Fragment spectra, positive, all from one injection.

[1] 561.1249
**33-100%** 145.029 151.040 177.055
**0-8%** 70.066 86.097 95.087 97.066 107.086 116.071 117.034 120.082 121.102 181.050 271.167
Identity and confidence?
Tentative composition C26H25O14+. tR 14.0 min.
Peaks: 145.029 C9H5O2+; 151.040 C8H7O3+; 177.055 C10H9O3+

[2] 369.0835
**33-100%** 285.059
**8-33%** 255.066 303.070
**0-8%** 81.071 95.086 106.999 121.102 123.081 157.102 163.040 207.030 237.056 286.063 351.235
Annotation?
Unassigned. tR 14.0 min.

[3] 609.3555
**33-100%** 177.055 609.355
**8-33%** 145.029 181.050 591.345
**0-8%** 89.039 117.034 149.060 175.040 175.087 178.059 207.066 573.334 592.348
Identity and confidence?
Tentative composition C35H49N2O7+. tR 14.0 min.
Peaks: 117.034 C8H5O+; 145.029 C9H5O2+; 175.087 C10H11N2O+; 177.055 C10H9O3+; 181.050 C9H9O4+; 207.066 C11H11O4+; 573.334 C35H45N2O5+ (loss of 2 H2O); 591.345 C35H47N2O6+ (loss of H2O); 609.355 C35H49N2O7+ precursor

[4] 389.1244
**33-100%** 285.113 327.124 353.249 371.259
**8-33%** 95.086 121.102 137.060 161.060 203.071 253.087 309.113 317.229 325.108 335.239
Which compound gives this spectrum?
Ion C20H21O8+, likely [M+H]+ of C20H20O8; structure open. tR 14.1 min.
Candidates for C20H20O8 [M+H]+, with the chance of each: COc1cc(C2OC(O)C3C(c4ccc(O)c(OC)c4)OC(=O)C23)ccc1O 38%; COc1cc(C2C(C(=O)O)C(c3ccc(O)c(OC)c3)C2C(=O)O)ccc1O 4%; not listed 58%
Peaks: 95.086 C7H11+; 121.102 C9H13+; 137.060 C8H9O2+; 161.060 C10H9O2+; 203.071 C12H11O3+ (loss of C8H10O5); 253.087 C16H13O3+ (loss of C4H8O5); 285.113 C17H17O4+ (loss of C3H4O4); 309.113 C19H17O4+ (loss of CH4O4); 325.108 C19H17O5+ (loss of CH2O2 + H2O); 327.124 C19H19O5+ (loss of CH2O3)

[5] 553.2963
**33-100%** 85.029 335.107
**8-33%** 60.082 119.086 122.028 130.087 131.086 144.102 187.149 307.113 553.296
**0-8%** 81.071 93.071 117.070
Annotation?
Fragments with one fitting formula: 131.086 C10H11+, 130.087 C6H12NO2+, 119.086 C9H11+, 117.070 C9H9+, 93.071 C7H9+, 85.029 C4H5O2+, 81.071 C6H9+, 60.082 C3H10N+. Often a marker: 85.029 (the acylcarnitine marker); isomers are possible. Ranked ion formulas (unconfirmed): C28H45N2O7S+ (score 0.34, explains 100%). tR 14.1 min.

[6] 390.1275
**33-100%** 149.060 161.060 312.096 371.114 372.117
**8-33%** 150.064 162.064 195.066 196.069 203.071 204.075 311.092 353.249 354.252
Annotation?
Tentative composition C20H21O8+. The selected precursor is its M+1 isotope peak. tR 14.1 min.

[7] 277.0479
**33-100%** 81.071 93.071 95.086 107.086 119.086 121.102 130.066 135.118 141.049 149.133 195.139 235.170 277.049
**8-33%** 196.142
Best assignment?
Tentative composition C12H14KO5+. tR 14.1 min.
Peaks: 81.071 C6H9+ (loss of C6H5KO5); 93.071 C7H9+ (loss of C5H5KO5); 95.086 C7H11+ (loss of C5H3KO5); 107.086 C8H11+ (loss of C4H3KO5); 119.086 C9H11+ (loss of C3H3KO5); 121.102 C9H13+ (loss of C3HKO5); 277.049 C12H14KO5+ precursor

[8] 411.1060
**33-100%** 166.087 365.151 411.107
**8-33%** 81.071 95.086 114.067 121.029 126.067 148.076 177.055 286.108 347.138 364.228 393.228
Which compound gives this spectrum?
Fragments with one fitting formula: 126.067 C5H8N3O+, 114.067 C4H8N3O+, 95.086 C7H11+, 81.071 C6H9+. tR 14.1 min.

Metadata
Species: Mus musculus
Acquired on: Q-Exactive
Study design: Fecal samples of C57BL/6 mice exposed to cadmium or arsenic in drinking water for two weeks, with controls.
Medium: drinking water
Method: nanoLC Q-Exactive positive DDA
Strain: C57BL/6
Time: 2 weeks exposure
Material: feces
Data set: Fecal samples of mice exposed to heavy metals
